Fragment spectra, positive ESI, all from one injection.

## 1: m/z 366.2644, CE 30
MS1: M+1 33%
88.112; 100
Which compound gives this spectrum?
Ion formula probably C21H36NO4+. Confidence 0.68. RT = 8.1 min.
Peak assignments: 88.112: C5H14N+

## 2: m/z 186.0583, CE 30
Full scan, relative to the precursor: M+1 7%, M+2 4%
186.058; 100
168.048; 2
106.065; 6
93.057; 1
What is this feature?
Ion formula probably C8H12NO2S+. This spectrum alone may not be enough to confirm it. Confidence 0.79. RT = 8.1 min.
Peak assignments: 93.057: C6H7N+•; 106.065: C7H8N+; 168.048: C8H10NOS+; 186.058: precursor

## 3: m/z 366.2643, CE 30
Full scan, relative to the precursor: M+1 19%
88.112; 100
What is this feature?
Ion formula probably C21H36NO4+. Confidence 0.64. RT = 8.1 min.
Peak assignments: 88.112: C5H14N+

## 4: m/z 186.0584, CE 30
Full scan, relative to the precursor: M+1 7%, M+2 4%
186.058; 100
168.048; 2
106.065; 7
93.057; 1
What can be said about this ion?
Ion formula probably C8H12NO2S+. This spectrum alone may not be enough to confirm it. Confidence 0.84. RT = 8.1 min.
Peak assignments: 93.057: C6H7N+•; 106.065: C7H8N+; 168.048: C8H10NOS+; 186.058: precursor

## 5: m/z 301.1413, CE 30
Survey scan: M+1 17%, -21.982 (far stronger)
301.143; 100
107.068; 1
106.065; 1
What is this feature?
Ion formula probably C16H22NaO4+. A better scan would help confirm this. RT = 8.1 min

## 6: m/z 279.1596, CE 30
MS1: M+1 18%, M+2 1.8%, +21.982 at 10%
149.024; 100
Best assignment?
[M+H]+ of C16H22O4; a weak lead is Dibutyl phthalate, CCCCOC(=O)c1ccccc1C(=O)OCCCC or something close to it. Confidence 0.59. RT = 8.1 min.
Peak assignments: 149.024: C8H5O3+
Chance of each structure for C16H22O4 [M+H]+: Dibutyl phthalate, CCCCOC(=O)c1ccccc1C(=O)OCCCC (0.47); Diisobutyl phthalate, CC(C)COC(=O)c1ccccc1C(=O)OCC(C)C (0.06); Octyl hydrogen phthalate, CCCCCCCCOC(=O)c1ccccc1C(=O)O (0.04); not listed (0.43)

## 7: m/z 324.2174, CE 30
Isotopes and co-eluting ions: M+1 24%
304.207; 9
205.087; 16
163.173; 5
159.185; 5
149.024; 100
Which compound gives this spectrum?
C18H30NO4+; most likely C18H26O4 as [M+NH4]+. No structure assigned. Confidence 0.83. RT = 8.1 min.
Peak assignments: 149.024: C8H5O3+
Chance of each structure for C18H26O4 [M+NH4]+: 1-O-butyl 2-O-hexyl benzene-1,2-dicarboxylate, CCCCCCOC(=O)c1ccccc1C(=O)OCCCC (0.12); not listed (0.88)

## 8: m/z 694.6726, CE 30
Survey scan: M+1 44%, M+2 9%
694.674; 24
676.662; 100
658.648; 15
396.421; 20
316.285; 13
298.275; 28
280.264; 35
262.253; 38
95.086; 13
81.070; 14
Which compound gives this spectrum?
Likely the lipid Cer 44:1;O3 (C44H87NO4, [M+H]+). Confidence 0.71. RT = 8.1 min.
Peak assignments: 81.070: C6H9+; 95.086: C7H11+; 262.253: C18H32N+; 280.264: C18H34NO+; 298.275: C18H36NO2+; 316.285: C18H38NO3+; 396.421: C26H54NO+; 658.648: C44H84NO2+; 676.662: C44H86NO3+; 694.674: precursor

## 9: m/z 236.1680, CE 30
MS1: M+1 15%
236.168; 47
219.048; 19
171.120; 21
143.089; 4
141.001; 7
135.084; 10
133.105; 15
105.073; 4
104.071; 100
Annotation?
Ranked ion formulas (unconfirmed): C11H26NO2S+ 0.73. Assuming C11H26NO2S+: fragments: 171.120 C10H19S+, 143.089 C8H15S+, 135.084 C6H15OS+, 133.105 C7H17S+, 104.071 C4H10NO2+. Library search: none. RT = 8.1 min

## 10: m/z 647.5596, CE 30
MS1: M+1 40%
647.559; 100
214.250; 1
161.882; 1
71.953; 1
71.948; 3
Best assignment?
Ion formula C39H76NaO5+; adduct and structure open. This ion alone may not settle the call. RT = 8.1 min

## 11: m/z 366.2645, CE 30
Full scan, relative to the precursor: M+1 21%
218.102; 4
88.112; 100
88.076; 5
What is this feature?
Ion formula probably C21H36NO4+. Confidence 0.78. RT = 8.1 min.
Peak assignments: 88.076: C4H10NO+; 88.112: C5H14N+

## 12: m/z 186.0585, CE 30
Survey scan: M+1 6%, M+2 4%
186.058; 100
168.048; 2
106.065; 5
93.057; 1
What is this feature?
Ion formula probably C8H12NO2S+. This spectrum alone may not be enough to confirm it. Confidence 0.83. RT = 8.2 min.
Peak assignments: 93.057: C6H7N+•; 106.065: C7H8N+; 168.048: C8H10NOS+; 186.058: precursor

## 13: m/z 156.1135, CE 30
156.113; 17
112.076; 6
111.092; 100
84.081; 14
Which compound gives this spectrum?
C7H14N3O+; most likely C7H13N3O as [M+H]+. No structure assigned. Confidence 0.71. RT = 8.2 min.
Peak assignments: 84.081: C5H10N+; 111.092: C6H11N2+; 112.076: C6H10NO+; 156.113: precursor

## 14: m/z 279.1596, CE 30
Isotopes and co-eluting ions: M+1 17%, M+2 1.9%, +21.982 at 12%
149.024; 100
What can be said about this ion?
[M+H]+ of C16H22O4; a weak lead is Dibutyl phthalate, CCCCOC(=O)c1ccccc1C(=O)OCCCC or something close to it. Likely class: Benzene and substituted derivatives. Confidence 0.64. RT = 8.2 min.
Peak assignments: 149.024: C8H5O3+
Chance of each structure for C16H22O4 [M+H]+: Dibutyl phthalate, CCCCOC(=O)c1ccccc1C(=O)OCCCC (0.48); Diisobutyl phthalate, CC(C)COC(=O)c1ccccc1C(=O)OCC(C)C (0.07); Octyl hydrogen phthalate, CCCCCCCCOC(=O)c1ccccc1C(=O)O (0.05); MEHP, CCCCC(CC)COC(=O)c1ccccc1C(=O)O (0.04); not listed (0.36)

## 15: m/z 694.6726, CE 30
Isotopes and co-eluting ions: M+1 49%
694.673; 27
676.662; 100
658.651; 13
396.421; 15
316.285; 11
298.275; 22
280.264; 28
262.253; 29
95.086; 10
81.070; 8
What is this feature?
Likely the lipid Cer 44:1;O3 (C44H87NO4, [M+H]+). Confidence 0.71. RT = 8.2 min.
Peak assignments: 81.070: C6H9+; 95.086: C7H11+; 262.253: C18H32N+; 280.264: C18H34NO+; 298.275: C18H36NO2+; 316.285: C18H38NO3+; 396.421: C26H54NO+; 658.651: C44H84NO2+; 676.662: C44H86NO3+; 694.673: precursor

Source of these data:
Source: Arabidopsis thaliana
Instrument: Thermo Q Exactive HF hybrid Orbitrap
Run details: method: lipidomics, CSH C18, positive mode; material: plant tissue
Data set: Arabidopsis Nit1 knockout metabolomics
